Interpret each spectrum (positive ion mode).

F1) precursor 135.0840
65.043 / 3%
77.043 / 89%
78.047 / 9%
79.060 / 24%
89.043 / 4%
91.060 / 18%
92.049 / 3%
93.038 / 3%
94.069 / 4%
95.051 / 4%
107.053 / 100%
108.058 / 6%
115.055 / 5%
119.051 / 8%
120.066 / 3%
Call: Precursor loses C2H4 to 107.053. No formula scored well. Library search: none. RT = 1.5 min

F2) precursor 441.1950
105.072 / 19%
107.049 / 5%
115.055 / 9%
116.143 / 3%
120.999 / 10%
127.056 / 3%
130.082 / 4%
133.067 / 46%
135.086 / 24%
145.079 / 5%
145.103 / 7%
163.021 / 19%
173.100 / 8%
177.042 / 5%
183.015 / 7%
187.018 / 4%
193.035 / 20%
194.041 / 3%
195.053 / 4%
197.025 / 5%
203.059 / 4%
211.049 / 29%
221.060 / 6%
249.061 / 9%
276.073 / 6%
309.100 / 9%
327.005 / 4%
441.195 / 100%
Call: By mass alone: 115.055 C9H7+. No formula scored well. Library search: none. RT = 1.5 min

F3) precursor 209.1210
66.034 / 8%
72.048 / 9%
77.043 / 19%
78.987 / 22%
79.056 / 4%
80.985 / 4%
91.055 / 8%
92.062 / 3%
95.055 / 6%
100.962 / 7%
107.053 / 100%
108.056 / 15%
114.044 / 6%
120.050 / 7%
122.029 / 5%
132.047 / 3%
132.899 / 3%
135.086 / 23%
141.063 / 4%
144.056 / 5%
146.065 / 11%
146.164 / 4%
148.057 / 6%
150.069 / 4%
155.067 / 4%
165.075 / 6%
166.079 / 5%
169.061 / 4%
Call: No formula scored well. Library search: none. RT = 1.6 min

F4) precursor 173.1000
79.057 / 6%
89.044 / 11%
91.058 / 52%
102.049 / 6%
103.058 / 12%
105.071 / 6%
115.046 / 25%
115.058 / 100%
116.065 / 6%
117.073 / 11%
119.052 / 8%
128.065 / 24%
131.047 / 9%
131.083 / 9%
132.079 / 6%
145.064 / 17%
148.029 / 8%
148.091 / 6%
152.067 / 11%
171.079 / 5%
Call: No formula scored well. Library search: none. RT = 1.5 min

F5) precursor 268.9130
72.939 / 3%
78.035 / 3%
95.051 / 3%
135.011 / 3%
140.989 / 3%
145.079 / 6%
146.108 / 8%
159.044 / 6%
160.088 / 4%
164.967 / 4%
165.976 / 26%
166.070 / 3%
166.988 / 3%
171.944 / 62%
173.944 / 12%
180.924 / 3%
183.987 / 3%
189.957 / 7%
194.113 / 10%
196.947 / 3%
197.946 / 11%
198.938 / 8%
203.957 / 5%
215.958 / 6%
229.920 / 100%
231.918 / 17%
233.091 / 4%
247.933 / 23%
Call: Likely inorganic or metal-containing ion. RT = 1.8 min

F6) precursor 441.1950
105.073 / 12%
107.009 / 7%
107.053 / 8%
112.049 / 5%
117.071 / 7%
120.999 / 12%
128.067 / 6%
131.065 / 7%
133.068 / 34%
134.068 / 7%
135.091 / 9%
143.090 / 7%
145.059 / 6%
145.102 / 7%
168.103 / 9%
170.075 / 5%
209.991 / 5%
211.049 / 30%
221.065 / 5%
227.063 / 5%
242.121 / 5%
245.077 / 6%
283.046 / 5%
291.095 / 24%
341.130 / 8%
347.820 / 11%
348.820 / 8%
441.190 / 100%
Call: By mass alone: 145.102 C11H13+, 117.071 C9H9+. No formula scored well. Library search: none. RT = 1.6 min

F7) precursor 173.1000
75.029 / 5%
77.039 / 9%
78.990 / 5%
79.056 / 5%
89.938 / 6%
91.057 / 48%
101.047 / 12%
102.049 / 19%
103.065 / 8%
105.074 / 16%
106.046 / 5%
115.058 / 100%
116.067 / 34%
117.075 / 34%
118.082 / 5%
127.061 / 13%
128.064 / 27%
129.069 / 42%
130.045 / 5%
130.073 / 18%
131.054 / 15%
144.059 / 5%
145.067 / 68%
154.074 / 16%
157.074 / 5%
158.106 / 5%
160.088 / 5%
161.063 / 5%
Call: Precursor loses C3H6 to 131.054. No formula scored well. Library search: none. RT = 1.5 min

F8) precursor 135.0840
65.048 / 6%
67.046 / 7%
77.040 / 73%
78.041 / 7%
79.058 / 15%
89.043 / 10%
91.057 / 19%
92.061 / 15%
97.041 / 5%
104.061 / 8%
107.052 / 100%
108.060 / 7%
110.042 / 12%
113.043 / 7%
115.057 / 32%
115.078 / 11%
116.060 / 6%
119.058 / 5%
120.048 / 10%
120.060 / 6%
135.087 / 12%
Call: Precursor loses HF to 115.078, C2H4 to 107.052. No formula scored well. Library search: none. RT = 1.5 min

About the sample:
Sample origin: Bacillus velezensis and Gaeumannomyces graminis
Instrument: Xevo G2 Q-Tof
Preparation in this study: Extracts from agar cultures analysed by LC-MS on a Xevo G2 Q-Tof, centroid data; three injections per sample.
Treatment: co-culture with G. graminis
Setting: co-culture zone, pathogen side
Title: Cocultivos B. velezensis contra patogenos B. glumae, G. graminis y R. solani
